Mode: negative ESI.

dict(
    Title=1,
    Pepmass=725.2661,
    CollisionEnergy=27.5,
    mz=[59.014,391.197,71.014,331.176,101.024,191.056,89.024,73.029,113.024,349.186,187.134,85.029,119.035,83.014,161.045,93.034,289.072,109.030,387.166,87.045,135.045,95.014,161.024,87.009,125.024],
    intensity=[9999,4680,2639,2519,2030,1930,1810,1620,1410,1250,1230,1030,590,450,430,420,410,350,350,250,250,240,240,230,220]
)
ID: Candidate ion formulas, none certain: C34H45O17- (100% of fragment height); C35H41N4O13- (100% of fragment height). The first would be C34H46O17 as [M-H]-. Assuming C34H45O17-: assigned ions: 391.197 C18H31O9-, 349.186 C16H29O8-, 331.176 C16H27O7-, 289.072 C15H13O6-, 191.056 C7H11O6-, 187.134 C10H19O3-, 161.045 C6H9O5-, 119.035 C4H7O4-, 113.024 C5H5O3-, 101.024 C4H5O3-, 93.034 C6H5O-, 89.024 C3H5O3-, 85.029 C4H5O2-, 83.014 C4H3O2-, 73.029 C3H5O2-, 71.014 C3H3O2-, 59.014 C2H3O2-.

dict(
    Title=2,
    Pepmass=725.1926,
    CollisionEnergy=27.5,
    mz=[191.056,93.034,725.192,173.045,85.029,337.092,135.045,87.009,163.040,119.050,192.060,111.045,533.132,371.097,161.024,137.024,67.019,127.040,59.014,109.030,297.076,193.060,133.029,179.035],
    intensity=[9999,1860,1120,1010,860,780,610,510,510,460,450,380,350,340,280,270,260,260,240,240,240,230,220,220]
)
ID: Best ion formula, uncertain: C32H37O19-. (p = 0.81).
Assigned peaks: m/z 85.029 C4H5O2-; m/z 87.009 C3H3O3-; m/z 93.034 C6H5O-; m/z 119.050 C8H7O-; m/z 135.045 C8H7O2-; m/z 163.040 C9H7O3-; m/z 173.045 C7H9O5-; m/z 191.056 C7H11O6-; m/z 337.092 C16H17O8-; m/z 725.192 precursor

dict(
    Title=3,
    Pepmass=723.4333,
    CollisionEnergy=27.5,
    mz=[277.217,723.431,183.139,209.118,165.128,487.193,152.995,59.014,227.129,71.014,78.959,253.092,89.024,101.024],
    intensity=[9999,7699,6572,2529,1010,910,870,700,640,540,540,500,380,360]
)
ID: Best ion formula, uncertain: C39H63O12-. (p = 0.50).
Assigned peaks: m/z 59.014 C2H3O2-; m/z 71.014 C3H3O2-; m/z 165.128 C11H17O-; m/z 183.139 C11H19O2-; m/z 209.118 C12H17O3-; m/z 227.129 C12H19O4-; m/z 253.092 C9H17O8-; m/z 277.217 C18H29O2-; m/z 723.431 precursor

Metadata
Species named by the depositors: Nerium oleander
Instrument: Q Exactive
Project: Reference metabolome of Nerium oleander, several tissues, redundant spectra removed
